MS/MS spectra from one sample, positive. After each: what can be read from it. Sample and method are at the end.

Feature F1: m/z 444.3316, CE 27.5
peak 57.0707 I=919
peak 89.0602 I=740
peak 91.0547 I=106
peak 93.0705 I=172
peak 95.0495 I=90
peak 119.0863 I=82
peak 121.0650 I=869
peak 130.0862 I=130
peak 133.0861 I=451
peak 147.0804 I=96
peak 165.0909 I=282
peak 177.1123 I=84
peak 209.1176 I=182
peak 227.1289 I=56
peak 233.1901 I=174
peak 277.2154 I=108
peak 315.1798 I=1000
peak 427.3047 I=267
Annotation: The ion is C24H46NO6+. Likely class: Benzene and substituted derivatives.
Peaks:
  m/z 233.1901 C16H25O+
  m/z 227.1289 C12H19O4+
  m/z 209.1176 C12H17O3+
  m/z 165.0909 C10H13O2+
  m/z 147.0804 C10H11O+
  m/z 121.0650 C8H9O+
  m/z 119.0863 C9H11+
  m/z 95.0495 C6H7O+
  m/z 93.0705 C7H9+
  m/z 91.0547 C7H7+
  m/z 57.0707 C4H9+

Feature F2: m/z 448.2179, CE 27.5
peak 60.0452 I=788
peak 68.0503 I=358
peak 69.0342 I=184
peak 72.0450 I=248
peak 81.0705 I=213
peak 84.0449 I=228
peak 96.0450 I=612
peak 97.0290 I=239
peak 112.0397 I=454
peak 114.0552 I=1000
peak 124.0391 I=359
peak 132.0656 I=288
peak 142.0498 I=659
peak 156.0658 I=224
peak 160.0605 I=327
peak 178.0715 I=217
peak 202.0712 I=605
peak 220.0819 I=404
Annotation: Tentative composition C20H34NO10+.
Peaks:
  m/z 220.0819 C8H14NO6+
  m/z 202.0712 C8H12NO5+
  m/z 178.0715 C6H12NO5+
  m/z 160.0605 C6H10NO4+
  m/z 156.0658 C7H10NO3+
  m/z 142.0498 C6H8NO3+
  m/z 132.0656 C5H10NO3+
  m/z 124.0391 C6H6NO2+
  m/z 114.0552 C5H8NO2+
  m/z 112.0397 C5H6NO2+
  m/z 97.0290 C5H5O2+
  m/z 96.0450 C5H6NO+
  m/z 84.0449 C4H6NO+
  m/z 81.0705 C6H9+
  m/z 72.0450 C3H6NO+
  m/z 69.0342 C4H5O+
  m/z 68.0503 C4H6N+
  m/z 60.0452 C2H6NO+

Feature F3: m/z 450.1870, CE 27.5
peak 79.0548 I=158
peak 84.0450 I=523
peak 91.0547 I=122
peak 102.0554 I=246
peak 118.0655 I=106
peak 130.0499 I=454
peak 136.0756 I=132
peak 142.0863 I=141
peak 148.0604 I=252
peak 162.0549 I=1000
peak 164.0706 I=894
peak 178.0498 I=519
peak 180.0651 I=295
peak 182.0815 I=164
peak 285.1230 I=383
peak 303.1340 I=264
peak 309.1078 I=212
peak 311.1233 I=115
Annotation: Formula candidates: C21H28N3O8+, score 0.87. If right, neutral C21H27N3O8, [M+H]+. If C21H28N3O8+: main product ions: 309.1078 C14H17N2O6+, 303.1340 C16H19N2O4+, 285.1230 C16H17N2O3+, 182.0815 C9H12NO3+, 180.0651 C9H10NO3+, 178.0498 C9H8NO3+, 164.0706 C9H10NO2+, 162.0549 C9H8NO2+, 148.0604 C5H10NO4+, 142.0863 C7H12NO2+, 136.0756 C8H10NO+, 130.0499 C5H8NO3+, 118.0655 C8H8N+, 102.0554 C4H8NO2+, 91.0547 C7H7+, 84.0450 C4H6NO+, 79.0548 C6H7+. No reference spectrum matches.

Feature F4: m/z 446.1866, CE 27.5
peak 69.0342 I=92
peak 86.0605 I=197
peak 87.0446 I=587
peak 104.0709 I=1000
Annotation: Formula candidates: C16H32NO13+, score 0.84. If C16H32NO13+: peaks explained: 87.0446 C4H7O2+, 69.0342 C4H5O+. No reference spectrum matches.

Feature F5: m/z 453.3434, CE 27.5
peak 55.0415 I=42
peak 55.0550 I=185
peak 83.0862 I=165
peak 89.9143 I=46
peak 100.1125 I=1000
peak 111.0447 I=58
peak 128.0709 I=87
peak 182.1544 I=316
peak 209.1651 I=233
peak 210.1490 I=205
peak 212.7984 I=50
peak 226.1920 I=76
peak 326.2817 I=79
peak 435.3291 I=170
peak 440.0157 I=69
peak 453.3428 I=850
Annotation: Tentatively O=C1CCCCC(=O)NCCCCCCNC(=O)CCCCC(=O)NCCCCCCN1 (C24H44N4O4, [M+H]+). Likely class: Lactams.
Chance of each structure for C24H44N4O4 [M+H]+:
  O=C1CCCCC(=O)NCCCCCCNC(=O)CCCCC(=O)NCCCCCCN1, p=62%
  O=C1CCCCCNC(=O)CCCCCNC(=O)CCCCCNC(=O)CCCCCN1, p=3%
  other, p=35%
Peaks:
  m/z 453.3428 precursor
  m/z 326.2817 C18H36N3O2+ (loss of C6H9NO2)
  m/z 226.1920 C12H24N3O+
  m/z 210.1490 C12H20NO2+
  m/z 209.1651 C12H21N2O+
  m/z 182.1544 C11H20NO+
  m/z 128.0709 C6H10NO2+
  m/z 111.0447 C6H7O2+
  m/z 100.1125 C6H14N+
  m/z 83.0862 C6H11+
  m/z 55.0550 C4H7+

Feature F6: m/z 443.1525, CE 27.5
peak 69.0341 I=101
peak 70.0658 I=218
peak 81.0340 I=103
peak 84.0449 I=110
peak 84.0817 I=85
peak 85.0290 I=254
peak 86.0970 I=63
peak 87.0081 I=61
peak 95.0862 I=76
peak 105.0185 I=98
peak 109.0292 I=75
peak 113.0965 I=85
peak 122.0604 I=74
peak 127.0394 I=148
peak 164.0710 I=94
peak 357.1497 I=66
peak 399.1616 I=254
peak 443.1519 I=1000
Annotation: Small ions: 127.0394 C6H7O3+, 122.0604 C7H8NO+, 113.0965 C7H13O+, 109.0292 C6H5O2+, 105.0185 C3H5O4+, 95.0862 C7H11+, 87.0081 C3H3O3+, 86.0970 C5H12N+, 85.0290 C4H5O2+, 84.0449 C4H6NO+, 81.0340 C5H5O+, 70.0658 C4H8N+, 69.0341 C4H5O+. Possible markers: 86.0970 (leucine or isoleucine immonium), 84.0449 (glutamate or glutamine fragment), 70.0658 (proline immonium). No confident formula. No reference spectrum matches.

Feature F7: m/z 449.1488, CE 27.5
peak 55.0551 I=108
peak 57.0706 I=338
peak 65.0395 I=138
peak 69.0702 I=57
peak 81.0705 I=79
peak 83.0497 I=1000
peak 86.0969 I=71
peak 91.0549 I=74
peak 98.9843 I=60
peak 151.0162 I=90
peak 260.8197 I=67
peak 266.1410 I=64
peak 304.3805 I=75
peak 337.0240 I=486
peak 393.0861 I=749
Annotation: Tentatively CC(C)(C)c1ccc(OP2(=O)OCC3(COP(=O)(O)OC3)CO2)c(C(C)(C)C)c1 (C19H30O8P2, [M+H]+).
Chance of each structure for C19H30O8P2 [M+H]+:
  CC(C)(C)c1ccc(OP2(=O)OCC3(COP(=O)(O)OC3)CO2)c(C(C)(C)C)c1, p=54%
  other, p=46%
Peaks:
  m/z 393.0861 C15H23O8P2+ (loss of C4H8)
  m/z 337.0240 C11H15O8P2+ (loss of C8H16)
  m/z 151.0162 C4H8O4P+
  m/z 98.9843 H4O4P+
  m/z 91.0549 C7H7+
  m/z 83.0497 C5H7O+
  m/z 81.0705 C6H9+
  m/z 69.0702 C5H9+
  m/z 65.0395 C5H5+
  m/z 57.0706 C4H9+
  m/z 55.0551 C4H7+

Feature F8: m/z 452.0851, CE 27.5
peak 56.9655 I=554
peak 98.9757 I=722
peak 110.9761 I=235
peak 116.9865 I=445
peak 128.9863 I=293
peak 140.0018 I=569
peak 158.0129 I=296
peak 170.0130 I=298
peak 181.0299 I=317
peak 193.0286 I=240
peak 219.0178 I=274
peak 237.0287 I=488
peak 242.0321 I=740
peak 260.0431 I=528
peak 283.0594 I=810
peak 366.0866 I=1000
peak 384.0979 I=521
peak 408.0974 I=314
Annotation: Precursor loses CO2 to 408.0974, C3H2O3 to 366.0866. No confident formula. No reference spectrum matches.

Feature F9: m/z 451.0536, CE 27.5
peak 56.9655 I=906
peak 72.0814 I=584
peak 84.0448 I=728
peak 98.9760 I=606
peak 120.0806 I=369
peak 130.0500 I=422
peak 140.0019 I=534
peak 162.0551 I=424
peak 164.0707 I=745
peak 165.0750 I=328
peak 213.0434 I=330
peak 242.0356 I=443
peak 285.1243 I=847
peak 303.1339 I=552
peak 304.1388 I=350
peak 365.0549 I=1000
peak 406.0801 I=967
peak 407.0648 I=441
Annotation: Precursor loses CO2 to 407.0648, C3H2O3 to 365.0549. Small ions: 130.0500 C5H8NO3+, 120.0806 C8H10N+, 84.0448 C4H6NO+, 72.0814 C4H10N+. Possible markers: 120.0806 (phenylalanine immonium), 84.0448 (glutamate or glutamine fragment). No confident formula. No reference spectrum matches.

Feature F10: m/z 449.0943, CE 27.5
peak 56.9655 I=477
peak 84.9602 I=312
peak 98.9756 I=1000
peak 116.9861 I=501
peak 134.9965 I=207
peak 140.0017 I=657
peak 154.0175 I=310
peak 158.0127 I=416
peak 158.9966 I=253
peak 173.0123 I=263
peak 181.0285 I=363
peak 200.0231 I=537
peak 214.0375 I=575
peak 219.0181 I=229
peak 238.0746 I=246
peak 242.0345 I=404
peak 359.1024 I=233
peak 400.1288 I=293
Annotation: No confident formula. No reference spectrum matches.

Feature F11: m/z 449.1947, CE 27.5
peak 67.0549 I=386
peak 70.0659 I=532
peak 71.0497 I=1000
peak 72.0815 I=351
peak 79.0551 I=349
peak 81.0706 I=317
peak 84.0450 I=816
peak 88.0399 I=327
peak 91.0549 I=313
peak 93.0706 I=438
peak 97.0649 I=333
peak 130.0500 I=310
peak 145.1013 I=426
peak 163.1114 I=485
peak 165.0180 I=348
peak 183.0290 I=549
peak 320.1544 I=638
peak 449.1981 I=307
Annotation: Small ions: 145.1013 C11H13+, 130.0500 C5H8NO3+, 97.0649 C6H9O+, 93.0706 C7H9+, 91.0549 C7H7+, 88.0399 C3H6NO2+, 84.0450 C4H6NO+, 72.0815 C4H10N+, 71.0497 C4H7O+, 67.0549 C5H7+. Possible markers: 91.0549 (benzyl or tropylium), 84.0450 (glutamate or glutamine fragment). No confident formula. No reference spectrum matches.

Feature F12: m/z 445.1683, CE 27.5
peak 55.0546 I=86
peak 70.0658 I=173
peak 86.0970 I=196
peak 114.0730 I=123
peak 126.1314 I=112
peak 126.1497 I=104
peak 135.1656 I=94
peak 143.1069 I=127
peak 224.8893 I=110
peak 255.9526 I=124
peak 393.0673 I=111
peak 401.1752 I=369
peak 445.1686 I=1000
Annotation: Small ions: 143.1069 C8H15O2+, 86.0970 C5H12N+, 70.0658 C4H8N+, 55.0546 C4H7+. Possible markers: 86.0970 (leucine or isoleucine immonium), 70.0658 (proline immonium). No confident formula. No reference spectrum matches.

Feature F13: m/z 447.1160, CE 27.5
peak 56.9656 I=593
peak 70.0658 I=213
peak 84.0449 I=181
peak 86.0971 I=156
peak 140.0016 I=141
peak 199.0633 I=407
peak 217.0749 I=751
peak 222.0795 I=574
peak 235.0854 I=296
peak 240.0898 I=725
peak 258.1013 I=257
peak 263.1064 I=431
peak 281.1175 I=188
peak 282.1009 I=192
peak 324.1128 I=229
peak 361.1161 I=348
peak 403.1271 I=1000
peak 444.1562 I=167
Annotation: Precursor loses CO2 to 403.1271, C3H2O3 to 361.1161. Small ions: 86.0971 C5H12N+, 84.0449 C4H6NO+, 70.0658 C4H8N+. Possible markers: 86.0971 (leucine or isoleucine immonium), 84.0449 (glutamate or glutamine fragment), 70.0658 (proline immonium). No confident formula. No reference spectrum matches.

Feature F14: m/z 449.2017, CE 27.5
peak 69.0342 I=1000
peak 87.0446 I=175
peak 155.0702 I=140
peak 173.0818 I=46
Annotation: [M+H]+ of C20H32O11, probably CC(O)CC(=O)OC(C)CC(=O)OC(C)CC(=O)OC(C)CC(=O)OC(C)CC(=O)O. Likely class: Carboxylic acids and derivatives.
Chance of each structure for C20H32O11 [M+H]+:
  CC(O)CC(=O)OC(C)CC(=O)OC(C)CC(=O)OC(C)CC(=O)OC(C)CC(=O)O, p=77%
  other, p=23%
Peaks:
  m/z 173.0818 C8H13O4+
  m/z 155.0702 C8H11O3+
  m/z 87.0446 C4H7O2+
  m/z 69.0342 C4H5O+

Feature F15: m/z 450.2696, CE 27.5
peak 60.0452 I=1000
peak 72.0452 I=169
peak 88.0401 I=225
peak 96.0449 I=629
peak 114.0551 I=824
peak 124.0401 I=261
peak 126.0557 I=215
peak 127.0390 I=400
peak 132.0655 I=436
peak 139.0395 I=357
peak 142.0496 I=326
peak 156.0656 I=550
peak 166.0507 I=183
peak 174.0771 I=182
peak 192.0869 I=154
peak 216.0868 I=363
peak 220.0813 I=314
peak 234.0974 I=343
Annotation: Tentative composition C21H40NO9+.
Chance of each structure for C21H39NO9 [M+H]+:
  CCCCCCCCCC(=O)OCC(O)COC1OC(CO)C(O)C(O)C1NC(C)=O, p=9%
  CCCCCCCCOC1OC(COCC(CO)(CO)CO)C(=O)C(O)C1NC(C)=O (in silico), p=5%
  other, p=86%
Peaks:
  m/z 234.0974 C9H16NO6+
  m/z 220.0813 C8H14NO6+
  m/z 216.0868 C9H14NO5+
  m/z 192.0869 C7H14NO5+
  m/z 174.0771 C7H12NO4+
  m/z 166.0507 C8H8NO3+
  m/z 156.0656 C7H10NO3+
  m/z 142.0496 C6H8NO3+
  m/z 139.0395 C7H7O3+
  m/z 132.0655 C5H10NO3+
  m/z 127.0390 C6H7O3+
  m/z 126.0557 C6H8NO2+
  m/z 124.0401 C6H6NO2+
  m/z 114.0551 C5H8NO2+
  m/z 96.0449 C5H6NO+
  m/z 88.0401 C3H6NO2+
  m/z 72.0452 C3H6NO+
  m/z 60.0452 C2H6NO+

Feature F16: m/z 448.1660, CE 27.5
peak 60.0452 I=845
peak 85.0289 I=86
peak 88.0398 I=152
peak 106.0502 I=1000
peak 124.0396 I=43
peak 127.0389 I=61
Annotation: Small ions: 127.0389 C6H7O3+, 106.0502 C3H8NO3+, 88.0398 C3H6NO2+, 85.0289 C4H5O2+. No confident formula. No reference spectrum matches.

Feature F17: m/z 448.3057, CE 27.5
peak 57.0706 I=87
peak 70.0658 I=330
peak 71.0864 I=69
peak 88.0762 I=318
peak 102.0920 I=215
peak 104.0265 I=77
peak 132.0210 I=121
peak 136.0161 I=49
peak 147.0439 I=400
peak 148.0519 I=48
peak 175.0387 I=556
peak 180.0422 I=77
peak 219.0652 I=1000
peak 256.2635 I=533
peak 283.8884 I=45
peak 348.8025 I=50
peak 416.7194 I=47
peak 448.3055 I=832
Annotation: Tentative composition C26H42NO5+.
Peaks:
  m/z 448.3055 precursor
  m/z 256.2635 C16H34NO+ (loss of C10H8O4)
  m/z 219.0652 C12H11O4+
  m/z 175.0387 C10H7O3+
  m/z 147.0439 C9H7O2+
  m/z 102.0920 C5H12NO+
  m/z 88.0762 C4H10NO+
  m/z 71.0864 C5H11+
  m/z 70.0658 C4H8N+
  m/z 57.0706 C4H9+

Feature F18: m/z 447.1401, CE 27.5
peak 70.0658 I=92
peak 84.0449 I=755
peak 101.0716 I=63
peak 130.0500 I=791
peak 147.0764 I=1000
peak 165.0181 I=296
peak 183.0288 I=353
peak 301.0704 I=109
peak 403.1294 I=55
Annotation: Tentative composition C21H23N2O9+. Likely class: Carboxylic acids and derivatives.
Peaks:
  m/z 301.0704 C16H13O6+ (loss of C5H10N2O3)
  m/z 183.0288 C8H7O5+
  m/z 165.0181 C8H5O4+
  m/z 147.0764 C5H11N2O3+
  m/z 130.0500 C5H8NO3+
  m/z 101.0716 C4H9N2O+
  m/z 84.0449 C4H6NO+
  m/z 70.0658 C4H8N+

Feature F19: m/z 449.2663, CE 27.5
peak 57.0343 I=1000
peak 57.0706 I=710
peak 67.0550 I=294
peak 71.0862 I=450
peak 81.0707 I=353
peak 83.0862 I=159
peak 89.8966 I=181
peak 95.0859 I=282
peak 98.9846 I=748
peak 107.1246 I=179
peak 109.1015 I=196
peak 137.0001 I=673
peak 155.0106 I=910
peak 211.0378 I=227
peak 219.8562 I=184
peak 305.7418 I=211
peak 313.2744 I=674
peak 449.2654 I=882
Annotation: Small ions: 109.1015 C8H13+, 95.0859 C7H11+, 83.0862 C6H11+, 71.0862 C5H11+. No confident formula. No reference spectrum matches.

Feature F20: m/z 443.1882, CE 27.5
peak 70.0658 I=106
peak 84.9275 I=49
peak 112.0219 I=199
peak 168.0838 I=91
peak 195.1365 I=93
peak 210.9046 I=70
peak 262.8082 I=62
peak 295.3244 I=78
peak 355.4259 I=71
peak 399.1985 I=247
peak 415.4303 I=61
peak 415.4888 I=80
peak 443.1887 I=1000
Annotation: Precursor loses CO2 to 399.1985. Small ions: 70.0658 C4H8N+. Possible markers: 70.0658 (proline immonium). No confident formula. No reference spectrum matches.

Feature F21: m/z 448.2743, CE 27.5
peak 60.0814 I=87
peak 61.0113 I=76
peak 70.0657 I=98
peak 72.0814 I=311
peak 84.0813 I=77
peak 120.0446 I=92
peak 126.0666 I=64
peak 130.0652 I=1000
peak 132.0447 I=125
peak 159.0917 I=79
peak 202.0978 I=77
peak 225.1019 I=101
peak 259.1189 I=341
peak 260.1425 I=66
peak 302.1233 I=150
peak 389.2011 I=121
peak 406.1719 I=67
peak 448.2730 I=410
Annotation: Precursor loses C3H9N to 389.2011. Small ions: 159.0917 C10H11N2+, 130.0652 C9H8N+, 126.0666 C5H8N3O+, 84.0813 C5H10N+, 72.0814 C4H10N+, 70.0657 C4H8N+. Possible markers: 130.0652 (indole methylene). Formula candidates: C23H38N5O2S+, score 0.09. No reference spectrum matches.

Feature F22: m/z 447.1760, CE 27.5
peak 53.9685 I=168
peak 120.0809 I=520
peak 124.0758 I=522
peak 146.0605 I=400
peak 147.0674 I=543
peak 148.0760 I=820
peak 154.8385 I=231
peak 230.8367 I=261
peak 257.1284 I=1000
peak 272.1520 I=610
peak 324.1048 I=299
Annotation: Formula candidates: C22H27N2O8+, score 0.63. If right, neutral C22H26N2O8, [M+H]+. If C22H27N2O8+: main product ions: 257.1284 C15H17N2O2+, 148.0760 C9H10NO+, 146.0605 C9H8NO+, 124.0758 C7H10NO+, 120.0809 C8H10N+. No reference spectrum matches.

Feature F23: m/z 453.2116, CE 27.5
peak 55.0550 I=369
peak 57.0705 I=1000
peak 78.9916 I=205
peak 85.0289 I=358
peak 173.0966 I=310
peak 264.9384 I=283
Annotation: Tentative composition C23H33O9+.
Peaks:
  m/z 173.0966 C12H13O+
  m/z 85.0289 C4H5O2+
  m/z 57.0705 C4H9+
  m/z 55.0550 C4H7+

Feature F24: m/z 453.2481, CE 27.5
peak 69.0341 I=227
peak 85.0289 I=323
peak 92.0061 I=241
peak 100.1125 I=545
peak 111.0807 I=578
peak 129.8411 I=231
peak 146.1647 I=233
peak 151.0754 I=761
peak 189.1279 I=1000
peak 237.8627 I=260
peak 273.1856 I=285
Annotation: Tentative composition C24H37O8+.
Peaks:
  m/z 273.1856 C18H25O2+ (loss of C6H12O6)
  m/z 189.1279 C13H17O+
  m/z 151.0754 C9H11O2+
  m/z 111.0807 C7H11O+
  m/z 85.0289 C4H5O2+
  m/z 69.0341 C4H5O+

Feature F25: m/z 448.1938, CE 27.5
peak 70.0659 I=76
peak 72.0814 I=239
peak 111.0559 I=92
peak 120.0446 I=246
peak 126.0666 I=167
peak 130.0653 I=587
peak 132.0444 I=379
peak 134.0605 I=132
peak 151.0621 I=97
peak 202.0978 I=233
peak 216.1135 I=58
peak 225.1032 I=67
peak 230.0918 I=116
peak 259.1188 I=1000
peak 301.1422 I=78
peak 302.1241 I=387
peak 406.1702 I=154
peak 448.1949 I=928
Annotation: [M+H]+ of C19H25N7O6; a weak lead is NC1=NC2NCC(CNc3ccc(C(=O)NC(CCC(=O)O)C(=O)O)cc3)NC2C(=O)N1 or something close to it. Likely class: Carboxylic acids and derivatives.
Chance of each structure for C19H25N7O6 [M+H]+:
  NC1=NC2NCC(CNc3ccc(C(=O)NC(CCC(=O)O)C(=O)O)cc3)NC2C(=O)N1, p=37%
  other, p=63%
Peaks:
  m/z 448.1949 precursor
  m/z 301.1422 C14H17N6O2+ (loss of C5H9NO4)
  m/z 230.0918 C10H10N6O+•
  m/z 225.1032 C14H13N2O+
  m/z 216.1135 C12H14N3O+
  m/z 202.0978 C11H12N3O+
  m/z 151.0621 C6H7N4O+
  m/z 134.0605 C8H8NO+
  m/z 132.0444 C8H6NO+
  m/z 130.0653 C9H8N+
  m/z 126.0666 C5H8N3O+
  m/z 120.0446 C7H6NO+
  m/z 111.0559 C5H7N2O+
  m/z 72.0814 C4H10N+
  m/z 70.0659 C4H8N+

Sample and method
Source given for the study: Physcomitrium patens
MS platform: Q Exactive
Data set: Reference metabolome of Physcomitrium patens, several tissues, redundant spectra removed
